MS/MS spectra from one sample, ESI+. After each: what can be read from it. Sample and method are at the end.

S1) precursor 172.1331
>25%: m/z 88.0394 [C3H6NO2+ (C6H12 lost)],130.0863 [C6H12NO2+ (C3H6 lost)],172.1333 [C9H18NO2+ (precursor)]
<25%: m/z 130.9668,148.9770
Annotation?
C9H18NO2+; most likely C9H17NO2 as [M+H]+. No structure assigned. Confidence 0.82. Observed at 165 s.

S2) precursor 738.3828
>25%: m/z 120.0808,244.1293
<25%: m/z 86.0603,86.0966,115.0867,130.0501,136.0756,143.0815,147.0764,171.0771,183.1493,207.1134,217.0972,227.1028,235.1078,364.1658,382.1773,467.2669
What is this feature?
Low-mass fragments fit 147.0764 C5H11N2O3+, 136.0756 C8H10NO+, 120.0808 C8H10N+, 86.0966 C5H12N+, 86.0603 C4H8NO+. Observed at 165 s.

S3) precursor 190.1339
>25%: m/z 131.0492,190.1350 [C11H16N3+ (precursor)]
<25%: m/z 91.0543 [C7H7+ (C4H9N3 lost)],96.0443,98.0602,103.0543 [C8H7+ (C3H9N3 lost)],117.0698 [C9H9+ (C2H7N3 lost)],120.0556 [C6H6N3+ (C5H10 lost)],120.0809 [C8H10N+ (C3H6N2 lost)],130.0652 [C9H8N+ (C2H8N2 lost)],131.0851 [C10H11+ (CH5N3 lost)],133.0634 [C7H7N3+•],145.1017,148.0757,148.1116 [C10H14N+ (CH2N2 lost)],162.0911,162.1281,172.0756
Annotation?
Tentative composition C11H16N3+. Confidence 0.76. Observed at 178 s.

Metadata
Sample origin: Homo sapiens
MS platform: Q Exactive
Study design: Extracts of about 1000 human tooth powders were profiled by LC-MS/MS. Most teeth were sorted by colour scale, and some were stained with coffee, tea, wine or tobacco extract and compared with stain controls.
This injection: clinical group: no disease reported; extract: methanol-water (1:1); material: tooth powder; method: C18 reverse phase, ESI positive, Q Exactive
Study: phase2 1000 teeth
Accession: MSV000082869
